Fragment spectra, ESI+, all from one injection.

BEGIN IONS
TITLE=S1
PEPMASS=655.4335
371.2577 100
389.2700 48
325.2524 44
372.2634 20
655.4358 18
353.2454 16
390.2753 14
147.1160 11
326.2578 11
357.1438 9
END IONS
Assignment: Small ions: 147.1160 C11H15+. Elutes at 5.1 min.

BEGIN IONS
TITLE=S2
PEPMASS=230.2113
230.2115 100 C13H28NO2+ precursor
202.2174 34 C12H28NO+ (loss of CO)
212.2003 15 C13H26NO+ (loss of H2O)
212.2321 5
184.2082 5
203.2227 4
85.1008 2 C6H13+ (loss of C7H15NO2)
85.0627 2
199.1084 2
213.1300 2
END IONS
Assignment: C13H28NO2+; most likely C13H27NO2 as [M+H]+. No structure assigned. A better scan would help confirm this. Elutes at 5.1 min.

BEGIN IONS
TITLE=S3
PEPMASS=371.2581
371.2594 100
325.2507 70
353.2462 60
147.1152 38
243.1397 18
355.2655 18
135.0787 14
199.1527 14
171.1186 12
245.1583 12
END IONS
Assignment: Ion formula C24H35O3+; adduct and structure open. Elutes at 5.2 min.

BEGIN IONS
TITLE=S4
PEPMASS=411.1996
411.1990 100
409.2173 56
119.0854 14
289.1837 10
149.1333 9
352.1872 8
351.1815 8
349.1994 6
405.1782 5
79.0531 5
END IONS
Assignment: Best ion formula, uncertain: C19H32NaO8+. A better scan would help confirm this. Elutes at 5.2 min.

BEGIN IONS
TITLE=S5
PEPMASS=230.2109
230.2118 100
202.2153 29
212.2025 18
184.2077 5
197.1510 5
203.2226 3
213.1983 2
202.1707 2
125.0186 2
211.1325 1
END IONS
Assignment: Ion formula C13H28NO2+; adduct and structure open. A better scan would help confirm this. Elutes at 5.2 min.

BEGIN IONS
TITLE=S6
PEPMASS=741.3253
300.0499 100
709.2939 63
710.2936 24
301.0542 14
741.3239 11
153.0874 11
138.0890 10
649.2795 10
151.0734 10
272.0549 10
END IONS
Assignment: Unassigned. Elutes at 5.2 min.

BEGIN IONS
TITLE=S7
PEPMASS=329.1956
149.1318 100 C11H17+ (loss of C6H12O6)
107.0841 27
150.1337 24
93.0688 22 C7H9+
79.0536 11 C6H7+
121.1005 11 C9H13+
189.1642 8 C14H21+ (loss of C3H8O6)
83.0843 8
167.1423 7 C11H19O+ (loss of C6H10O5)
168.1557 5
END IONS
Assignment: C17H29O6+; most likely C17H28O6 as [M+H]+. No structure assigned. Likely class: Carboxylic acids and derivatives. Elutes at 5.2 min.

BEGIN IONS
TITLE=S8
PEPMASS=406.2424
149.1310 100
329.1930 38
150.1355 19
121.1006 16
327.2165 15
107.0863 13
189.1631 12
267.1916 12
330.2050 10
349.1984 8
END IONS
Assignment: Best ion formula, uncertain: C19H36NO8+. A better scan would help confirm this. Elutes at 5.2 min.

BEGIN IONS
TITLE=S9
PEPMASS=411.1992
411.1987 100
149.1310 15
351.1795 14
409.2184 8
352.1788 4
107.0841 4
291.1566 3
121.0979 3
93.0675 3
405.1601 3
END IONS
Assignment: Ion formula C19H32NaO8+; adduct and structure open. A better scan would help confirm this. Elutes at 5.2 min.

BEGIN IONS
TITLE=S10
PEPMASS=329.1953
149.1319 100 C11H17+ (loss of C6H12O6)
107.0843 24 C8H11+
150.1363 14
93.0677 10
79.0546 7 C6H7+
121.1002 5 C9H13+
209.1535 4 C13H21O2+ (loss of C4H8O4)
269.1712 4
END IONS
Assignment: C17H29O6+; most likely C17H28O6 as [M+H]+. No structure assigned. Likely class: Carboxylic acids and derivatives. Elutes at 5.2 min.

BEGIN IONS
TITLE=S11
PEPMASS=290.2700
290.2690 100 C16H36NO3+ precursor
242.2476 27 C15H32NO+ (loss of CH4O2)
243.2560 5
118.0892 4
111.1124 2
122.0833 2
232.1331 2
255.0908 2
255.1377 1
272.2537 1
END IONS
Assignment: Ion formula C16H36NO3+; adduct and structure open. A better scan would help confirm this. Elutes at 5.2 min.
Chance of each structure for C16H36NO3 [M]+: dodecyl-hydroxy-bis(2-hydroxyethyl)azanium, CCCCCCCCCCCC[N+](O)(CCO)CCO, p=0.30; not listed, p=0.70

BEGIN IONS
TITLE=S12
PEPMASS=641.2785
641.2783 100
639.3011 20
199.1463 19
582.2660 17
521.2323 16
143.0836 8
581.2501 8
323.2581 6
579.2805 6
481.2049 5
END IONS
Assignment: Best ion formula, uncertain: C29H46NaO14+. A better scan would help confirm this. Elutes at 5.2 min.

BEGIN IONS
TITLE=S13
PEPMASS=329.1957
149.1320 100 C11H17+ (loss of C6H12O6)
107.0834 17
93.0710 17
121.1015 10 C9H13+
150.1351 10
167.1408 7
91.0503 5
79.0526 5
END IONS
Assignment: Ion formula C17H29O6+; adduct and structure open. A better scan would help confirm this. Elutes at 5.3 min.

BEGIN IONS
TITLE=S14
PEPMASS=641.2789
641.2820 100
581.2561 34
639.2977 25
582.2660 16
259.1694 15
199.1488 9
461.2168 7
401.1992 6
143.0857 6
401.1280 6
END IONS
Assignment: Mass differences fit C2H4O2 to 581.2561, C6H12O6 to 461.2168. Small ions: 143.0857 C11H11+. Elutes at 5.3 min.

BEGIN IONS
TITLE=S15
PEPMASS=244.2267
244.2272 100 C14H30NO2+ precursor
202.2167 88 C12H28NO+ (loss of C2H2O)
184.2089 16
203.2206 13
87.0476 10
226.2151 9 C14H28NO+ (loss of H2O)
85.1024 4
END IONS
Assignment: C14H30NO2+; most likely C14H29NO2 as [M+H]+. No structure assigned. A better scan would help confirm this. Elutes at 5.3 min.

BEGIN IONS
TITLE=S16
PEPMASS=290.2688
290.2704 100 C16H36NO3+ precursor
242.2478 39 C15H32NO+ (loss of CH4O2)
243.2543 5
118.0894 4
110.1025 4
122.0809 4 C4H12NO3+ (loss of C12H24)
147.1176 4
228.2361 3
226.2132 3
248.1529 3
END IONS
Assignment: Best ion formula, uncertain: C16H36NO3+. Elutes at 5.3 min.

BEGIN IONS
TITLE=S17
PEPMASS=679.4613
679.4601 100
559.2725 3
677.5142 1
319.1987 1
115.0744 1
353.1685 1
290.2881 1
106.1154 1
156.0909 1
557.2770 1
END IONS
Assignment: Best ion formula, uncertain: C33H68NaO12+. Another ion of the same compound would help confirm this. Elutes at 5.3 min.

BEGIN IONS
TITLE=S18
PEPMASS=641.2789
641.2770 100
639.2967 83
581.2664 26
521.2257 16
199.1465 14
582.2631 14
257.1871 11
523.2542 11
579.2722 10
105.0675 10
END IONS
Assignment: Best ion formula, uncertain: C29H46NaO14+. A better scan would help confirm this. Elutes at 5.3 min.

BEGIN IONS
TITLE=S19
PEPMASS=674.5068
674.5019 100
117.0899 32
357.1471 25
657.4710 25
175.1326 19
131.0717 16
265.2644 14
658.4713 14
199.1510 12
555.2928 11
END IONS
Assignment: Best ion formula, uncertain: C33H72NO12+. A better scan would help confirm this. Elutes at 5.3 min.

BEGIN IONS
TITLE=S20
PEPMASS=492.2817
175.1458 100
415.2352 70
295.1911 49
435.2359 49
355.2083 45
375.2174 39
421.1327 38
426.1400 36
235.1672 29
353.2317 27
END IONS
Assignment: Ion formula C23H42NO10+; adduct and structure open. A better scan would help confirm this. Much of the strong signal is not assigned to this ion. Elutes at 5.3 min.

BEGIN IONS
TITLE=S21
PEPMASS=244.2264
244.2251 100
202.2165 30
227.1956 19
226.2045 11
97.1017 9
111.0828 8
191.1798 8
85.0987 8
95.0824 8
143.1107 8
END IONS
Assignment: Best ion formula, uncertain: C14H30NO2+. Elutes at 5.3 min.

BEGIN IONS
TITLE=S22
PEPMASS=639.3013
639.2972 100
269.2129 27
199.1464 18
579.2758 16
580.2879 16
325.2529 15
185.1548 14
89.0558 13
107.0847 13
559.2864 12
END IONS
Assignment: Best ion formula, uncertain: C30H48NaO13+. A better scan would help confirm this. Elutes at 5.3 min.

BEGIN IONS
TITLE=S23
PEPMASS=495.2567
495.2570 100 C24H40NaO9+ precursor
175.1477 43 C13H19+
377.1951 30 C21H29O6+ (loss of C3H11NaO3)
437.2160 23
375.2104 20
493.2417 19
176.1543 19
435.2352 18 C22H36NaO7+ (loss of C2H4O2)
317.1722 15 C17H26NaO4+ (loss of C7H14O5)
133.1007 14 C10H13+
END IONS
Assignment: Best ion formula, uncertain: C24H40NaO9+. A better scan would help confirm this. Elutes at 5.3 min.

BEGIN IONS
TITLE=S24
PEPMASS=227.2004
209.1890 100 C14H25O+ (loss of H2O)
191.1791 85 C14H23+ (loss of 2 H2O)
153.1261 40
227.2001 32 C14H27O2+ precursor
121.0998 26
83.0859 24 C6H11+ (loss of C8H16O2)
125.0970 21
135.1179 21
97.0662 18
81.0688 16 C6H9+ (loss of C8H18O2)
END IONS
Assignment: C14H27O2+; most likely C14H26O2 as [M+H]+. No structure assigned. A better scan would help confirm this. Elutes at 5.3 min.

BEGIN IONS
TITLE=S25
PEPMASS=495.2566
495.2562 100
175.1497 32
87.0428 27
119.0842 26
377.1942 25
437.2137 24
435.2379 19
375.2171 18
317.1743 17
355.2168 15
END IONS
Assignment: Best ion formula, uncertain: C24H40NaO9+. A better scan would help confirm this. Elutes at 5.3 min.

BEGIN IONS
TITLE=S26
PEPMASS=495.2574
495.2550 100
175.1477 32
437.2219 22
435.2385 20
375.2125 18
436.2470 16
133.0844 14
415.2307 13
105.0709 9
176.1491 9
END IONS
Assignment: Best ion formula, uncertain: C24H40NaO9+. A better scan would help confirm this. Elutes at 5.4 min.

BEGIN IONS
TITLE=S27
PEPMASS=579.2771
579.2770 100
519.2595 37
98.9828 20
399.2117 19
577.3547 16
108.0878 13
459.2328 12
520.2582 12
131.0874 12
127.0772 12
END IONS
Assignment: Best ion formula, uncertain: C28H44NaO11+. A better scan would help confirm this. Elutes at 5.4 min.

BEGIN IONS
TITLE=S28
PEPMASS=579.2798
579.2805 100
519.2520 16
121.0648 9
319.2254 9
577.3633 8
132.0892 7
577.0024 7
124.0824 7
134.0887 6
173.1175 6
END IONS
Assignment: Best ion formula, uncertain: C28H44NaO11+. A better scan would help confirm this. Elutes at 5.4 min.

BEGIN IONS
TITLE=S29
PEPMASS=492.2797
175.1479 100 C13H19+
415.2322 52 C21H35O8+ (loss of C2H7NO2)
133.0985 13
176.1514 10
355.2101 9 C19H31O6+ (loss of C4H11NO4)
416.2294 9 C20H34NO8+ (loss of C3H8O2)
81.0694 8 C6H9+
444.1480 8
375.2138 6 C22H31O5+ (loss of CH11NO5)
353.2348 6
END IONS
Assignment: C23H42NO10+; most likely C23H38O10 as [M+NH4]+. No structure assigned. Likely class: Carboxylic acids and derivatives. Elutes at 5.4 min.
Chance of each structure for C23H38O10 [M+NH4]+: (4,6,7,9-tetraacetyloxy-5-propyldecan-2-yl) acetate, CCCC(C(CC(C)OC(C)=O)OC(C)=O)C(OC(C)=O)C(CC(C)OC(C)=O)OC(C)=O, p=0.09; CCCC(CC(CC(CC(CC(C)OC(C)=O)OC(C)=O)OC(C)=O)OC(C)=O)OC(C)=O (in silico), p=0.05; not listed, p=0.86

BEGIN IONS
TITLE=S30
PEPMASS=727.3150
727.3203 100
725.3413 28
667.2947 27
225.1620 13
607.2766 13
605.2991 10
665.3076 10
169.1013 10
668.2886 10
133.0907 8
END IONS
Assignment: Mass differences fit C2H4O2 to 667.2947. Small ions: 169.1013 C13H13+. Elutes at 5.4 min.

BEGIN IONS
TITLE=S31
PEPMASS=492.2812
175.1477 100 C13H19+
415.2330 52 C21H35O8+ (loss of C2H7NO2)
119.0843 22 C9H11+
176.1535 13
133.1016 13 C10H13+
416.2369 12
355.2122 9 C19H31O6+ (loss of C4H11NO4)
235.1697 7 C15H23O2+
444.1579 6
95.0842 6
END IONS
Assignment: C23H42NO10+; most likely C23H38O10 as [M+NH4]+. No structure assigned. Likely class: Carboxylic acids and derivatives. Elutes at 5.4 min.
Chance of each structure for C23H38O10 [M+NH4]+: (4,6,7,9-tetraacetyloxy-5-propyldecan-2-yl) acetate, CCCC(C(CC(C)OC(C)=O)OC(C)=O)C(OC(C)=O)C(CC(C)OC(C)=O)OC(C)=O, p=0.09; CCCC(CC(CC(CC(CC(C)OC(C)=O)OC(C)=O)OC(C)=O)OC(C)=O)OC(C)=O (in silico), p=0.05; not listed, p=0.86

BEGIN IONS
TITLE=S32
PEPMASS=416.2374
175.1478 100 C13H19+
176.1503 21
119.0858 13 C9H11+
133.1011 10 C10H13+
105.0686 6
147.1168 4 C11H15+
END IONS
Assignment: [M+H]+ of C23H33N3O2S; best candidate, uncertain: Cc1cc(C(C)(C)C)cc(C)c1CN1CCN(c2ccc(S(N)(=O)=O)cc2)CC1. Elutes at 5.4 min.
Chance of each structure for C23H33N3O2S [M+H]+: Cc1cc(C(C)(C)C)cc(C)c1CN1CCN(c2ccc(S(N)(=O)=O)cc2)CC1, p=0.52; not listed, p=0.48

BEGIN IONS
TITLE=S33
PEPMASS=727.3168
727.3121 100 C35H51O16+ precursor
725.3345 69
667.2921 29 C33H47O14+ (loss of C2H4O2)
225.1630 24 C17H21+
607.2743 19 C31H43O12+ (loss of C4H8O4)
665.3107 15
668.2963 13
605.2913 12 C32H45O11+ (loss of C3H6O5)
323.2594 10 C20H35O3+
547.2536 9 C29H39O10+ (loss of C6H12O6)
END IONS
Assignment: Best ion formula, uncertain: C35H51O16+. Elutes at 5.4 min.

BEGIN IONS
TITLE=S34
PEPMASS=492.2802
175.1475 100 C13H19+
415.2332 63 C21H35O8+ (loss of C2H7NO2)
416.2361 12
355.2231 11
176.1503 11
133.1017 10 C10H13+
119.0841 9
293.2092 5 C18H29O3+ (loss of C5H13NO7)
444.1507 5
492.2824 5 C23H42NO10+ precursor
END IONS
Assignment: C23H42NO10+; most likely C23H38O10 as [M+NH4]+. No structure assigned. A better scan would help confirm this. Elutes at 5.4 min.

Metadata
Organism: Homo sapiens
Acquired on: maXis impact HD
Method: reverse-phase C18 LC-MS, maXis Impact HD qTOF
Extract: 90% ethanol-water
Material: stool (fecal swab)
Data set: American Gut Phase 1 - Metabolomics
Repository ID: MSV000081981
